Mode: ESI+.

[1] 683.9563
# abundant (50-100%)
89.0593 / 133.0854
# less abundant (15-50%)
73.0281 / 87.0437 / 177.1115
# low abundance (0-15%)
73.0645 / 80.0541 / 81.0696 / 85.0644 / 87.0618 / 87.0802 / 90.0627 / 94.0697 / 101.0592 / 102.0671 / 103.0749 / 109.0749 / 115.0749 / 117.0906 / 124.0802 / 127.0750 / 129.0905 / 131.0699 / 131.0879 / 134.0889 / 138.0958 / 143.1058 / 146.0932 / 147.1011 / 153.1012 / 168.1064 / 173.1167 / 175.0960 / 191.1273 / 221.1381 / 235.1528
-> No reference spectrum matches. No formula scored well. Small ions: 147.1011 C7H15O3+, 133.0854 C6H13O3+, 129.0905 C7H13O2+, 103.0749 C5H11O2+, 101.0592 C5H9O2+, 89.0593 C4H9O2+, 87.0437 C4H7O2+, 85.0644 C5H9O+, 73.0645 C4H9O+, 73.0281 C3H5O2+. Often a marker: 133.0854 (polyethylene glycol unit), 89.0593 (polyethylene glycol unit); isomers are possible. Observed at 4.4 min.

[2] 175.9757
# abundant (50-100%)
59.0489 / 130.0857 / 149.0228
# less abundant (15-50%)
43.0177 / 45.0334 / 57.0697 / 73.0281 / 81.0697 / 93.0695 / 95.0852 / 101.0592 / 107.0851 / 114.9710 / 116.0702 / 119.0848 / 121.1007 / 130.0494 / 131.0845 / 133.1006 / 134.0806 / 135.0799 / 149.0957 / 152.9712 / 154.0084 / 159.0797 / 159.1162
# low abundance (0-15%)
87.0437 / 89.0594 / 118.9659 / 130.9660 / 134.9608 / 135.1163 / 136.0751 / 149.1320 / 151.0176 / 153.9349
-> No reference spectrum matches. No formula scored well. Small ions: 43.0177 C2H3O+. Observed at 4.4 min.

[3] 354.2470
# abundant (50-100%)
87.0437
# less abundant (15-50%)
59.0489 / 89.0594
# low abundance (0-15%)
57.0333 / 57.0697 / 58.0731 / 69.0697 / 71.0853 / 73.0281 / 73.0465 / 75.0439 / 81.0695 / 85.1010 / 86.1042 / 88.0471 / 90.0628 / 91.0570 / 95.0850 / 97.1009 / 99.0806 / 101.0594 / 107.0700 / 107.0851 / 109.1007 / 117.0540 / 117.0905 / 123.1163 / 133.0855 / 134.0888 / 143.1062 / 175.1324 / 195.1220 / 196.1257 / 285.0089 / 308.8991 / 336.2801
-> Tentative composition C16H36NO7+. Observed at 4.4 min.
Peak formulas, by exact mass: m/z 195.1220 C8H19O5+; m/z 143.1062 C8H15O2+; m/z 133.0855 C6H13O3+; m/z 117.0905 C6H13O2+; m/z 101.0594 C5H9O2+; m/z 89.0594 C4H9O2+; m/z 87.0437 C4H7O2+; m/z 85.1010 C6H13+; m/z 73.0281 C3H5O2+; m/z 71.0853 C5H11+; m/z 69.0697 C5H9+; m/z 59.0489 C3H7O+; m/z 57.0697 C4H9+

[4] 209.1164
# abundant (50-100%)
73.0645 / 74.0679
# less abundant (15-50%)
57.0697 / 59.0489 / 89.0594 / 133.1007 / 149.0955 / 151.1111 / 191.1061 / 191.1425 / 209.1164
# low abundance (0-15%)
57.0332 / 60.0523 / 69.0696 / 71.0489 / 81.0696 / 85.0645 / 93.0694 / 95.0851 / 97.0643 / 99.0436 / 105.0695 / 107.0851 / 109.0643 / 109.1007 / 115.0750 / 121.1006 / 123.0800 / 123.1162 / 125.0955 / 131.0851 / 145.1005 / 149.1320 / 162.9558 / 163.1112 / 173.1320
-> C12H17O3+; most likely C12H16O3 as [M+H]+. No structure assigned. Observed at 4.5 min.
Peak formulas, by exact mass: m/z 209.1164 precursor; m/z 191.1061 C12H15O2+ (H2O lost); m/z 163.1112 C11H15O+ (CH2O2 lost); m/z 151.1111 C10H15O+ (C2H2O2 lost); m/z 149.0955 C10H13O+ (C2H4O2 lost); m/z 145.1005 C11H13+ (CH2O2 + H2O lost); m/z 133.1007 C10H13+ (C2H4O3 lost); m/z 131.0851 C10H11+ (C2H6O3 lost); m/z 125.0955 C8H13O+ (C4H4O2 lost); m/z 123.1162 C9H15+ (C3H2O3 lost); m/z 123.0800 C8H11O+ (C4H6O2 lost); m/z 121.1006 C9H13+ (C3H4O3 lost); m/z 115.0750 C6H11O2+ (C6H6O lost); m/z 109.1007 C8H13+; m/z 109.0643 C7H9O+; m/z 107.0851 C8H11+; m/z 105.0695 C8H9+; m/z 99.0436 C5H7O2+; m/z 97.0643 C6H9O+; m/z 95.0851 C7H11+; m/z 93.0694 C7H9+; m/z 85.0645 C5H9O+; m/z 81.0696 C6H9+; m/z 73.0645 C4H9O+; m/z 71.0489 C4H7O+; m/z 69.0696 C5H9+; m/z 59.0489 C3H7O+; m/z 57.0697 C4H9+; m/z 57.0332 C3H5O+

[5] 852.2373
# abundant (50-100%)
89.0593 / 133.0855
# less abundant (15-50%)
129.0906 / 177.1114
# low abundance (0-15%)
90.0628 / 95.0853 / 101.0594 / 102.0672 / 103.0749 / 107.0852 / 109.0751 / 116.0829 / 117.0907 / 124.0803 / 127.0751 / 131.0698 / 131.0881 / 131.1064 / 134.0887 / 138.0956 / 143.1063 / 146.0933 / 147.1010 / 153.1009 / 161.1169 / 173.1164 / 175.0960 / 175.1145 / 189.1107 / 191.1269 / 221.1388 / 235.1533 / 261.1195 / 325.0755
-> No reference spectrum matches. No formula scored well. Small ions: 147.1010 C7H15O3+, 133.0855 C6H13O3+, 129.0906 C7H13O2+, 117.0907 C6H13O2+, 103.0749 C5H11O2+, 101.0594 C5H9O2+, 89.0593 C4H9O2+. Often a marker: 133.0855 (polyethylene glycol unit), 89.0593 (polyethylene glycol unit); isomers are possible. Observed at 4.5 min.

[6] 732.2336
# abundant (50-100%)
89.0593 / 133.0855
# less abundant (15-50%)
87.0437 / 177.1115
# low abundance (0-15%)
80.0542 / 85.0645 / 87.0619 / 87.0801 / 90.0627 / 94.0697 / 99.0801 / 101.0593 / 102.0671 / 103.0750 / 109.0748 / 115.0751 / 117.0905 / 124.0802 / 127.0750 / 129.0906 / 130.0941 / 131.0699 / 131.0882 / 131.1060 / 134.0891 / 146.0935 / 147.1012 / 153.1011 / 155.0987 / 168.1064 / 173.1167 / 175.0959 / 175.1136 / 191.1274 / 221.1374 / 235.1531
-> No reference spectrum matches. Tentative formulas, best first: C31H42NO19+, score 0.12. Small ions: 147.1012 C7H15O3+, 133.0855 C6H13O3+, 129.0906 C7H13O2+, 117.0905 C6H13O2+, 103.0750 C5H11O2+, 101.0593 C5H9O2+, 89.0593 C4H9O2+, 87.0437 C4H7O2+, 85.0645 C5H9O+. Often a marker: 133.0855 (polyethylene glycol unit), 89.0593 (polyethylene glycol unit); isomers are possible. Observed at 4.5 min.

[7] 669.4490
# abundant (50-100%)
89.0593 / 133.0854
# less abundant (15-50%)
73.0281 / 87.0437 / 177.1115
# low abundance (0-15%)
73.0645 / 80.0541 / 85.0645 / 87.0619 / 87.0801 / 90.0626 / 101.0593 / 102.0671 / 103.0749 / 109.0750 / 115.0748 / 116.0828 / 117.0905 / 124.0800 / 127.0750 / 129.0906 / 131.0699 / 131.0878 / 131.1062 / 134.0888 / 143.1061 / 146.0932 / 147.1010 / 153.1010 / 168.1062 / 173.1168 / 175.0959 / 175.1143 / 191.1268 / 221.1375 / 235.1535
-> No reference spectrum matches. No formula scored well. Small ions: 147.1010 C7H15O3+, 133.0854 C6H13O3+, 129.0906 C7H13O2+, 103.0749 C5H11O2+, 101.0593 C5H9O2+, 89.0593 C4H9O2+, 87.0437 C4H7O2+, 85.0645 C5H9O+, 73.0645 C4H9O+, 73.0281 C3H5O2+. Often a marker: 133.0854 (polyethylene glycol unit), 89.0593 (polyethylene glycol unit); isomers are possible. Observed at 4.5 min.

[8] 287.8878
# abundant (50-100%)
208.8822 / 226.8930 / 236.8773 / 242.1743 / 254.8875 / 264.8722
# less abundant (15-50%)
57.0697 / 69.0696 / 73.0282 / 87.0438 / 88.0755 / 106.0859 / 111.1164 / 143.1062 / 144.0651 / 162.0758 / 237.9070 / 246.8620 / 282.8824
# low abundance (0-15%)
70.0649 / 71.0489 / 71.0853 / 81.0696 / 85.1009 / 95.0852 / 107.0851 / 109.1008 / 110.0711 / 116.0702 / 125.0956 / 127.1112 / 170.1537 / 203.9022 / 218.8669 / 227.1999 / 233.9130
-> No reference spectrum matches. No formula scored well. Small ions: 87.0438 C4H7O2+, 85.1009 C6H13+, 81.0696 C6H9+, 73.0282 C3H5O2+, 71.0853 C5H11+, 71.0489 C4H7O+, 70.0649 C4H8N+, 69.0696 C5H9+, 57.0697 C4H9+. Observed at 4.5 min.

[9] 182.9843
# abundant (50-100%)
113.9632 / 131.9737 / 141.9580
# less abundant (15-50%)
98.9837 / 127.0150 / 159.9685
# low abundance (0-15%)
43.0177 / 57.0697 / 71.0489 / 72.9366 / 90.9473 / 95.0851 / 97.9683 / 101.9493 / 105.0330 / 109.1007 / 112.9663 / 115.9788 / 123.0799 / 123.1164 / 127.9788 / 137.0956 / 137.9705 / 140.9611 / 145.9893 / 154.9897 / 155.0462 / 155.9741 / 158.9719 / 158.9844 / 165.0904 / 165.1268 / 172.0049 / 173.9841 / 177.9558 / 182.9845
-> Reads as iron adduct ion (FeC5H7N2O2+). Observed at 4.4 min.

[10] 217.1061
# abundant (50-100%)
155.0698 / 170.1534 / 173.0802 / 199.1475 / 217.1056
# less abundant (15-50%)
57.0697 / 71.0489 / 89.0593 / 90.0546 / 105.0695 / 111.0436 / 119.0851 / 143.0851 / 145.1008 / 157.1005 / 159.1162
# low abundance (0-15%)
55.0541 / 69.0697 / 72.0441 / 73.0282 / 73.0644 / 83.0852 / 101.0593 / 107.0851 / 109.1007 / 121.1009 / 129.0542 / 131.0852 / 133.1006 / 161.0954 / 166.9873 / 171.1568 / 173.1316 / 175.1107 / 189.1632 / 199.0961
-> Tentatively Lactone G (AA-DEG), O=C1CCCCC(=O)OCCOCCO1 or a related isomer (C10H16O5, [M+H]+). Observed at 4.5 min.
Structure candidates for C10H16O5 [M+H]+, most likely first: Lactone G (AA-DEG), O=C1CCCCC(=O)OCCOCCO1 (0.25); something else (0.75)
Peak formulas, by exact mass: m/z 217.1056 precursor; m/z 199.0961 C10H15O4+ (H2O lost); m/z 173.0802 C8H13O4+ (C2H4O lost); m/z 155.0698 C8H11O3+ (C2H6O2 lost); m/z 129.0542 C6H9O3+ (C4H8O2 lost); m/z 121.1009 C9H13+ (CH4O5 lost); m/z 119.0851 C9H11+ (CH6O5 lost); m/z 111.0436 C6H7O2+; m/z 109.1007 C8H13+; m/z 107.0851 C8H11+; m/z 105.0695 C8H9+; m/z 101.0593 C5H9O2+; m/z 89.0593 C4H9O2+; m/z 83.0852 C6H11+; m/z 73.0644 C4H9O+; m/z 73.0282 C3H5O2+; m/z 71.0489 C4H7O+; m/z 69.0697 C5H9+; m/z 57.0697 C4H9+; m/z 55.0541 C4H7+

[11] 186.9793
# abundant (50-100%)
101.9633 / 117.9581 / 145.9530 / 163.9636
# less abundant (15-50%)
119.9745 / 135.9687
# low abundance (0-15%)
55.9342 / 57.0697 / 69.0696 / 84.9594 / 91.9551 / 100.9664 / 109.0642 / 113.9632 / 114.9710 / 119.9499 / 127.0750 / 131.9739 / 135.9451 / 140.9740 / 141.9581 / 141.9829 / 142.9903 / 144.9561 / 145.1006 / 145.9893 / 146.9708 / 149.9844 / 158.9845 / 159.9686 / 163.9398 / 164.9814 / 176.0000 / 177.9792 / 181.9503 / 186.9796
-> Likely inorganic or metal-containing ion. Observed at 4.4 min.

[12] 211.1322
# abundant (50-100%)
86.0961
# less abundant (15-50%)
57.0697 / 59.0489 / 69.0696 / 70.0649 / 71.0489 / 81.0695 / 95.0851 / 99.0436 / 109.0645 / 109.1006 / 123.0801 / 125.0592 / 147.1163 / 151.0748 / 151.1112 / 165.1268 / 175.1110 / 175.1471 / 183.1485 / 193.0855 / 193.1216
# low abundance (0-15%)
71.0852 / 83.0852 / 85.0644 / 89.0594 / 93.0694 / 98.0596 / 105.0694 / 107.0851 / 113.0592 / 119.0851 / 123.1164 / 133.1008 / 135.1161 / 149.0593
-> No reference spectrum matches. No formula scored well. Precursor loses H2O to 193.1216, 2 H2O to 175.1110, CH2O2 to 165.1268, C2H4O2 to 151.1112. Small ions: 165.1268 C11H17O+, 151.1112 C10H15O+, 151.0748 C9H11O2+, 147.1163 C11H15+, 135.1161 C10H15+, 133.1008 C10H13+, 125.0592 C7H9O2+, 123.1164 C9H15+, 123.0801 C8H11O+, 119.0851 C9H11+, 113.0592 C6H9O2+, 109.1006 C8H13+, 109.0645 C7H9O+, 107.0851 C8H11+, 105.0694 C8H9+, 99.0436 C5H7O2+, 95.0851 C7H11+, 93.0694 C7H9+, 89.0594 C4H9O2+, 86.0961 C5H12N+, 85.0644 C5H9O+, 83.0852 C6H11+, 81.0695 C6H9+, 71.0852 C5H11+, 71.0489 C4H7O+, 69.0696 C5H9+, 59.0489 C3H7O+, 57.0697 C4H9+. Often a marker: 86.0961 (leucine or isoleucine immonium); isomers are possible. Observed at 4.5 min.

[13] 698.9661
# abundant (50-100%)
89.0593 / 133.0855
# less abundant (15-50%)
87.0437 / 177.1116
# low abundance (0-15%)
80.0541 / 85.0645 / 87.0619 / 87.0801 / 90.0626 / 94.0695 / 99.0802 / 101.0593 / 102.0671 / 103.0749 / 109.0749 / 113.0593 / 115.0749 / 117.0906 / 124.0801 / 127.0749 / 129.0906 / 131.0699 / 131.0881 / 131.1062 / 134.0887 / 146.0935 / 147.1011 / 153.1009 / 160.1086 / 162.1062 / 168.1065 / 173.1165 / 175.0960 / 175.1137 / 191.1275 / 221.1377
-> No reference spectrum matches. No formula scored well. Small ions: 147.1011 C7H15O3+, 133.0855 C6H13O3+, 129.0906 C7H13O2+, 103.0749 C5H11O2+, 101.0593 C5H9O2+, 89.0593 C4H9O2+, 87.0437 C4H7O2+, 85.0645 C5H9O+. Often a marker: 133.0855 (polyethylene glycol unit), 89.0593 (polyethylene glycol unit); isomers are possible. Observed at 4.5 min.

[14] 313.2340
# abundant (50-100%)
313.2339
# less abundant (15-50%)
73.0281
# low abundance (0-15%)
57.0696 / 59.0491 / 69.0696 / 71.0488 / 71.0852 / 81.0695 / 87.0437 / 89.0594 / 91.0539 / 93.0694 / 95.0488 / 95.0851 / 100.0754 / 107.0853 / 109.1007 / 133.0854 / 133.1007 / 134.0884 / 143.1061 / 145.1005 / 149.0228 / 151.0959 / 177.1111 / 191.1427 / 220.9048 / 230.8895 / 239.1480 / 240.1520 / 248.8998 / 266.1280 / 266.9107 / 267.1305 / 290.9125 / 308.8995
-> Tentatively 2-[2-(2-decoxyethoxy)ethoxy]ethanol, CCCCCCCCCCOCCOCCOCCO or a related isomer (C16H34O4, [M+Na]+). Likely class: Organooxygen compounds. This ion alone may not settle the call. Observed at 4.5 min.
Peak formulas, by exact mass: m/z 313.2339 precursor; m/z 151.0959 C6H15O4+; m/z 143.1061 C8H15O2+; m/z 133.1007 C10H13+; m/z 109.1007 C8H13+; m/z 107.0853 C8H11+; m/z 95.0851 C7H11+; m/z 95.0488 C6H7O+; m/z 93.0694 C7H9+; m/z 91.0539 C7H7+; m/z 87.0437 C4H7O2+; m/z 81.0695 C6H9+; m/z 73.0281 C3H5O2+; m/z 71.0852 C5H11+; m/z 71.0488 C4H7O+; m/z 69.0696 C5H9+; m/z 59.0491 C3H7O+; m/z 57.0696 C4H9+

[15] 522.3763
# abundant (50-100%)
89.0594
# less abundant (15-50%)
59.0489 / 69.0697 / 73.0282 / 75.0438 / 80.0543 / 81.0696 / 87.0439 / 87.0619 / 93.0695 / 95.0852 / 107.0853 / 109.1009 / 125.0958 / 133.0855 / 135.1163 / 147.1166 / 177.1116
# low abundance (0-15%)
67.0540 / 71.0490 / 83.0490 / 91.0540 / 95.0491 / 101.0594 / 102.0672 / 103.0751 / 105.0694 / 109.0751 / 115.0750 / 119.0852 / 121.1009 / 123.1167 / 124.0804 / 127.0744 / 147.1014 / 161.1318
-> Tentative composition C30H52NO6+. This spectrum alone may not be enough to confirm it. Observed at 4.5 min.
Peak formulas, by exact mass: m/z 161.1318 C12H17+; m/z 147.1166 C11H15+; m/z 147.1014 C7H15O3+; m/z 135.1163 C10H15+; m/z 127.0744 C7H11O2+; m/z 125.0958 C8H13O+; m/z 123.1167 C9H15+; m/z 121.1009 C9H13+; m/z 119.0852 C9H11+; m/z 115.0750 C6H11O2+; m/z 109.1009 C8H13+; m/z 107.0853 C8H11+; m/z 105.0694 C8H9+; m/z 103.0751 C5H11O2+; m/z 101.0594 C5H9O2+; m/z 95.0852 C7H11+; m/z 95.0491 C6H7O+; m/z 93.0695 C7H9+; m/z 91.0540 C7H7+; m/z 87.0439 C4H7O2+; m/z 83.0490 C5H7O+; m/z 81.0696 C6H9+; m/z 75.0438 C3H7O2+; m/z 73.0282 C3H5O2+; m/z 71.0490 C4H7O+; m/z 69.0697 C5H9+; m/z 67.0540 C5H7+; m/z 59.0489 C3H7O+

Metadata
Species: Archangium primigenium
Acquired on: Orbitrap Fusion
Method: Orbitrap Fusion
Title: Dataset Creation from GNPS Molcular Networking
